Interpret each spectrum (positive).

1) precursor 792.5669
93.0695 <1>
95.0849 <4>
97.1005 <2>
104.1066 <1>
107.0842 <1>
109.1003 <2>
121.1007 <2>
123.1161 <2>
124.9991 <3>
133.1002 <2>
135.1155 <1>
161.1312 <1>
184.0719 <91> <C5H15NO4P+>
185.0759 <3>
186.0764 <1>
245.2231 <1>
263.2347 <2>
313.2710 <14> <C19H37O3+>
337.2713 <100> <C21H37O3+>
437.1968 <2>
438.2105 <1>
575.4921 <3>
Interpretation: Tentatively the lipid PS 36:0 (C42H82NO10P, [M+H]+). A better scan would help confirm this. Estimated probability 0.51. Retention time: 2422 s.

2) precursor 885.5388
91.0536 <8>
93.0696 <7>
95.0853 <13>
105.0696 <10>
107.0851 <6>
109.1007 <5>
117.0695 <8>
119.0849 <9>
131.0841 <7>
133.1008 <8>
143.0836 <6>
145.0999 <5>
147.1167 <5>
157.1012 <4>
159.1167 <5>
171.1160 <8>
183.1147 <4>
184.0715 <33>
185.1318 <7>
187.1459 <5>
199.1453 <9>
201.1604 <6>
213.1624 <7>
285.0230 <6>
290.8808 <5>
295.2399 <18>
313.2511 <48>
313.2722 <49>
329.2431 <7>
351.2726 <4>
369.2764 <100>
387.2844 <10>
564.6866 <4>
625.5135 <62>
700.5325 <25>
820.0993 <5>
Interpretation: By mass alone: 171.1160 C13H15+, 133.1008 C10H13+, 131.0841 C10H11+, 119.0849 C9H11+, 117.0695 C9H9+, 109.1007 C8H13+, 107.0851 C8H11+, 105.0696 C8H9+, 95.0853 C7H11+, 93.0696 C7H9+, 91.0536 C7H7+. No confident formula. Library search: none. Retention time: 2517 s.

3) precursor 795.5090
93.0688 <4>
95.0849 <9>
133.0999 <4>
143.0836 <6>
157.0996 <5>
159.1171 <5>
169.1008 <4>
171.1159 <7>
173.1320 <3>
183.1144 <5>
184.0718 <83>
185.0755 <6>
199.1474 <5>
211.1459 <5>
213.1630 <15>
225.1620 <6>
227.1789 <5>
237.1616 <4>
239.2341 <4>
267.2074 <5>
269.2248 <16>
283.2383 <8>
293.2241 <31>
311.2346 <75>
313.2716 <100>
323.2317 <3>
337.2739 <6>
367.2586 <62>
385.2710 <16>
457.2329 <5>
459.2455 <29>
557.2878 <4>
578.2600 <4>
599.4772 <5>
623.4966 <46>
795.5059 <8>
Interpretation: By mass alone: 171.1159 C13H15+, 157.0996 C12H13+, 95.0849 C7H11+. No confident formula. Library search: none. Retention time: 2500 s.

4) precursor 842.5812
91.0536 <1>
93.0691 <1>
95.0849 <3>
104.1068 <1>
105.0688 <2>
107.0847 <2>
109.1000 <1>
119.0851 <1>
121.1006 <2>
124.9992 <2>
133.1007 <2>
184.0719 <100> <C5H15NO4P+>
185.0756 <3>
203.1777 <2>
239.8672 <1>
278.1147 <1>
313.2711 <5> <C19H37O3+>
339.2866 <27> <C21H39O3+>
351.8701 <1>
361.2705 <9> <C23H37O3+>
387.2867 <16> <C25H39O3+>
565.4681 <2>
Interpretation: Likely formula C46H84NO10P ([M+H]+, ion C46H85NO10P+). Estimated probability 0.79. Retention time: 2437 s.

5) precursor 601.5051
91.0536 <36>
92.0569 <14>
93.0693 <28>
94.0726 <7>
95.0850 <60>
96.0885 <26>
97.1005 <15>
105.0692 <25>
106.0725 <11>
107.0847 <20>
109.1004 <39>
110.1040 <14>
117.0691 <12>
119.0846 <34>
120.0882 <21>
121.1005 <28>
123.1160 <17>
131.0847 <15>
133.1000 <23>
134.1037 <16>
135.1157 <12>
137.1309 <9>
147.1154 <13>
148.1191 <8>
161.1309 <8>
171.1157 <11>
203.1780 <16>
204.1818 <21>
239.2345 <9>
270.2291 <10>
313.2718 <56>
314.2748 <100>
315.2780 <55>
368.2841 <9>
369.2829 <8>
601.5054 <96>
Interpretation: By mass alone: 171.1157 C13H15+, 161.1309 C12H17+, 147.1154 C11H15+, 135.1157 C10H15+, 133.1000 C10H13+, 131.0847 C10H11+, 123.1160 C9H15+, 121.1005 C9H13+, 119.0846 C9H11+, 117.0691 C9H9+, 109.1004 C8H13+, 107.0847 C8H11+, 105.0692 C8H9+, 97.1005 C7H13+, 95.0850 C7H11+, 93.0693 C7H9+, 91.0536 C7H7+. Commonly read as 91.0536 (benzyl or tropylium), though other structures fit. No confident formula. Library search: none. Retention time: 2477 s.

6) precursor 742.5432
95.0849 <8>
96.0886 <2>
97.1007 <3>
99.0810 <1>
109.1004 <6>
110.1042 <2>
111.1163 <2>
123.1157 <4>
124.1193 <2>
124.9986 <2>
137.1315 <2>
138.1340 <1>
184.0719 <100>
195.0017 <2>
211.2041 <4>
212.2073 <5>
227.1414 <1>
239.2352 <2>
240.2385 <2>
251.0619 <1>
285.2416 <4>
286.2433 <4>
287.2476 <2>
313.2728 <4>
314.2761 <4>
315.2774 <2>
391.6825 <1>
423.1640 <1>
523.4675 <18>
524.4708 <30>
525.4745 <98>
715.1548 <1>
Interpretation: By mass alone: 109.1004 C8H13+, 95.0849 C7H11+. No confident formula. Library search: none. Retention time: 2423 s.

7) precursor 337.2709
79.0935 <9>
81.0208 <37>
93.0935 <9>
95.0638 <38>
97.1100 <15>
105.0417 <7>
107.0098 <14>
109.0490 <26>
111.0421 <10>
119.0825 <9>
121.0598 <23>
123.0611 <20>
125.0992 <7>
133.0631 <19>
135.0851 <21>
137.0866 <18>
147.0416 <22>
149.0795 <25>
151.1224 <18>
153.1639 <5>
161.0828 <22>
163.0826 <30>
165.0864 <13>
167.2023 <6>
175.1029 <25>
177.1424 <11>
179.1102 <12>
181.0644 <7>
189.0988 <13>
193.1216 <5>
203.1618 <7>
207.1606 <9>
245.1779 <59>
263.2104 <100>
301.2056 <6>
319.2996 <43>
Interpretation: The ion is C21H37O3+. A better scan would help confirm this. Much of the strong signal is not assigned to this ion. Retention time: 2407 s.

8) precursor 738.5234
91.0536 <2>
93.0693 <3>
95.0849 <7> <C7H11+>
97.1007 <2>
98.9835 <6> <H4O4P+>
99.0796 <3>
105.0688 <2>
107.0847 <3>
109.1006 <3>
117.0685 <2>
119.0848 <2>
121.1003 <4> <C9H13+>
123.1165 <2>
124.9985 <2>
129.0687 <2>
131.0844 <3>
133.1010 <3>
136.9990 <2>
145.1000 <3>
155.0093 <30> <C3H8O5P+>
156.0135 <2>
161.0950 <2>
169.1012 <2>
184.0719 <100> <C5H15NO4P+>
185.0760 <3>
185.1304 <2>
186.0762 <4>
187.1113 <2>
211.0351 <12> <C6H12O6P+>
212.0383 <2>
217.1583 <2>
266.2824 <15> <C18H36N+>
283.2017 <2>
364.2565 <4>
375.2511 <8> <C23H35O4+>
446.3367 <2>
Interpretation: Ion formula probably C38H77NO10P+. A better scan would help confirm this. Estimated probability 0.65. Retention time: 2467 s.

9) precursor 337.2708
91.0537 <2> <C7H7+>
93.0694 <6> <C7H9+>
95.0850 <27> <C7H11+>
97.0641 <2> <C6H9O+>
97.1006 <7> <C7H13+>
105.0694 <3> <C8H9+>
107.0849 <6> <C8H11+>
109.1005 <16> <C8H13+>
111.0799 <2> <C7H11O+>
111.1159 <2> <C8H15+>
113.0947 <1>
119.0848 <5> <C9H11+>
121.1004 <8> <C9H13+>
123.0797 <1> <C8H11O+>
123.1161 <9> <C9H15+>
125.0954 <1> <C8H13O+>
133.1002 <8> <C10H13+>
135.1158 <7> <C10H15+>
137.0951 <1> <C9H13O+>
137.1315 <4> <C10H17+>
139.1110 <1>
147.1156 <6> <C11H15+>
149.1312 <4> <C11H17+>
151.1110 <1>
151.1473 <1> <C11H19+>
153.1264 <2> <C10H17O+>
161.1313 <6> <C12H17+>
163.1470 <3> <C12H19+>
175.1467 <4> <C13H19+>
177.1629 <1> <C13H21+>
189.1624 <2> <C14H21+>
207.1728 <1>
245.2247 <3> <C18H29+ (loss of C3H8O3)>
263.2349 <6> <C18H31O+ (loss of C3H6O2)>
305.2450 <3> <C20H33O2+ (loss of CH4O)>
337.2714 <100> <C21H37O3+ precursor>
Interpretation: Probably MG 18:2, C21H38O4, as [M+H-H2O]+. Estimated probability 0.72. Retention time: 2469 s.

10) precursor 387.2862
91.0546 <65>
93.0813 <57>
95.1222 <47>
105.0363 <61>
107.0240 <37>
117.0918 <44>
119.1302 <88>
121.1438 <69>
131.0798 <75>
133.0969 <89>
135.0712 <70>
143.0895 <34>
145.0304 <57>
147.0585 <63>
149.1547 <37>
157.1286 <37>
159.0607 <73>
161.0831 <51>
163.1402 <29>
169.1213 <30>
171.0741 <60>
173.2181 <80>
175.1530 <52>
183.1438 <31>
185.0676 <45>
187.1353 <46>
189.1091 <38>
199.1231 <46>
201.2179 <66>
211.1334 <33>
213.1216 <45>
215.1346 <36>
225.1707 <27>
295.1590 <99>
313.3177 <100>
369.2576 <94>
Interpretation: The ion is C25H39O3+. A better scan would help confirm this. Much of the strong signal is not assigned to this ion. Retention time: 2448 s.

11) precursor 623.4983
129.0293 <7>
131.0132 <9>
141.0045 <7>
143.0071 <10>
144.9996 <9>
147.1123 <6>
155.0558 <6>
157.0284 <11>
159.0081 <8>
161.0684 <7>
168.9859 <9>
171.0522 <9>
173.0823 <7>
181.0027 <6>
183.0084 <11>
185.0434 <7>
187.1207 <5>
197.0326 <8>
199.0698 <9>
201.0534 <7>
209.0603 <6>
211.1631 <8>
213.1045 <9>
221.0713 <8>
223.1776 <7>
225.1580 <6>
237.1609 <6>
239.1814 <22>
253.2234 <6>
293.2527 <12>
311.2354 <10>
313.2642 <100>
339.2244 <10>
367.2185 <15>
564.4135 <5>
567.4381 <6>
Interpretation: The ion is C41H67O4+. A better scan would help confirm this. Much of the strong signal is not assigned to this ion. Retention time: 2479 s.

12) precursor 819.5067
120.9654 <6>
176.9918 <2>
184.0720 <19> <C9H12O4+•>
185.0754 <2>
195.0015 <6> <C3H9NaO6P+>
313.2716 <17> <C19H37O3+>
337.2717 <3>
338.2748 <3>
339.2863 <6> <C21H39O3+>
340.2902 <2>
353.2350 <3>
387.2868 <12> <C25H39O3+>
409.2686 <2>
415.2189 <9> <C19H37NaO6P+>
433.2296 <100> <C19H39NaO7P+>
441.2378 <1>
459.2452 <15> <C21H41NaO7P+>
481.2285 <3>
489.2244 <2>
507.2447 <4>
819.5020 <2> <C44H77NaO10P+ precursor>
Interpretation: Ion formula probably C44H77NaO10P+. Likely class: Glycerophospholipids. Estimated probability 0.60. Retention time: 2474 s.

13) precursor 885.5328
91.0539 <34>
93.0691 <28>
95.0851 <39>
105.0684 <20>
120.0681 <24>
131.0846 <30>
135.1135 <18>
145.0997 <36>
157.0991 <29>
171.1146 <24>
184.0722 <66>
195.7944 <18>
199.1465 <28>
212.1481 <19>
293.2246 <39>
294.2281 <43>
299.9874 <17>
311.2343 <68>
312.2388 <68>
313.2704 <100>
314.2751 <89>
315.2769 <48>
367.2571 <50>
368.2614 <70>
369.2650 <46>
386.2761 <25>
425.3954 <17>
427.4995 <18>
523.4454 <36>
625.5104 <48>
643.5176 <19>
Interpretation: By mass alone: 145.0997 C11H13+, 131.0846 C10H11+, 95.0851 C7H11+, 93.0691 C7H9+, 91.0539 C7H7+. Commonly read as 91.0539 (benzyl or tropylium), though other structures fit. No confident formula. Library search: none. Retention time: 2410 s.

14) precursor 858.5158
91.0537 <22> <C7H7+>
93.0691 <14> <C7H9+>
95.0846 <11> <C7H11+>
97.0050 <6> <CH6O3P+>
101.0909 <6>
105.0690 <14> <C8H9+>
107.0845 <9> <C8H11+>
119.0845 <23> <C9H11+>
120.0879 <7>
121.1018 <7>
124.9992 <8> <C2H6O4P+>
131.0857 <9>
133.1006 <16> <C10H13+>
141.9716 <6>
145.0999 <10> <C11H13+>
175.1456 <7>
184.0719 <100> <C5H15NO4P+>
185.0773 <6>
189.1620 <7> <C14H21+>
205.1174 <6>
241.7741 <6>
255.0463 <6>
269.2292 <12>
283.0166 <20>
287.2350 <8> <C20H31O+>
311.8999 <6>
313.2716 <21> <C19H37O3+>
367.1925 <11>
375.0805 <7> <C15H20O9P+>
503.1817 <17> <C26H32O8P+>
592.0232 <6>
613.5219 <6>
848.6801 <7>
Interpretation: Likely formula C48H76NO10P ([M+H]+, ion C48H77NO10P+). A better scan would help confirm this. Estimated probability 0.75. Retention time: 2470 s.

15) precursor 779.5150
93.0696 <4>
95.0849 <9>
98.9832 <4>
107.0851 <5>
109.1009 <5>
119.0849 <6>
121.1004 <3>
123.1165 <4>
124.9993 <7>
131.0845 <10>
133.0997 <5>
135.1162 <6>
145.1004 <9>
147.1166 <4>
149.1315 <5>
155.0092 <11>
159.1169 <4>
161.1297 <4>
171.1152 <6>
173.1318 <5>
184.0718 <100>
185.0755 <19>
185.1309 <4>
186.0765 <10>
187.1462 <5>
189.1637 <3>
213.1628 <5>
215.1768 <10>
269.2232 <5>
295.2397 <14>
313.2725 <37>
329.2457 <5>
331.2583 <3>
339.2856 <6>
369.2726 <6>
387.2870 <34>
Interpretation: By mass alone: 173.1318 C13H17+, 171.1152 C13H15+, 145.1004 C11H13+, 135.1162 C10H15+, 133.0997 C10H13+, 131.0845 C10H11+, 119.0849 C9H11+, 109.1009 C8H13+, 107.0851 C8H11+, 95.0849 C7H11+. No confident formula. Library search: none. Retention time: 2448 s.

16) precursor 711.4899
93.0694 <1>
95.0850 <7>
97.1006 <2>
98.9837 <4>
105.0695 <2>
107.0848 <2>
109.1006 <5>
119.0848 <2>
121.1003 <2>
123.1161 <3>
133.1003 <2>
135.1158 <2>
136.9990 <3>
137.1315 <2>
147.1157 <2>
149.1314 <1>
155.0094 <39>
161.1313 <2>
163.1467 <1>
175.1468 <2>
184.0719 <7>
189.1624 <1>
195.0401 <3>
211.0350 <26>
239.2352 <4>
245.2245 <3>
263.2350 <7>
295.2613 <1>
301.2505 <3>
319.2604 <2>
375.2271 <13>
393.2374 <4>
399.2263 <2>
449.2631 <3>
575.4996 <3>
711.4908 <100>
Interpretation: Ranked ion formulas (unconfirmed): C40H72O8P+ (100% of fragment height). The first would be C40H71O8P as [M+H]+. Under C40H72O8P+: assigned ions: 575.4996 C37H67O4+, 449.2631 C22H42O7P+, 399.2263 C21H36O5P+, 393.2374 C19H38O6P+, 375.2271 C19H36O5P+, 319.2604 C21H35O2+, 301.2505 C21H33O+, 263.2350 C18H31O+, 245.2245 C18H29+, 239.2352 C16H31O+, 211.0350 C6H12O6P+, 195.0401 C6H12O5P+, 175.1468 C13H19+, 155.0094 C3H8O5P+, 147.1157 C11H15+, 137.1315 C10H17+, 136.9990 C3H6O4P+, 135.1158 C10H15+, 133.1003 C10H13+, 123.1161 C9H15+, 121.1003 C9H13+, 109.1006 C8H13+, 107.0848 C8H11+, 98.9837 H4O4P+, 97.1006 C7H13+, 95.0850 C7H11+. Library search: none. Retention time: 2457 s.

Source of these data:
Source: Mus musculus
This injection: material: lung; method: LC-MS/MS lipidomics, HSS T3 column, Velos Orbitrap, positive mode; strain: C57BL/6J
Study: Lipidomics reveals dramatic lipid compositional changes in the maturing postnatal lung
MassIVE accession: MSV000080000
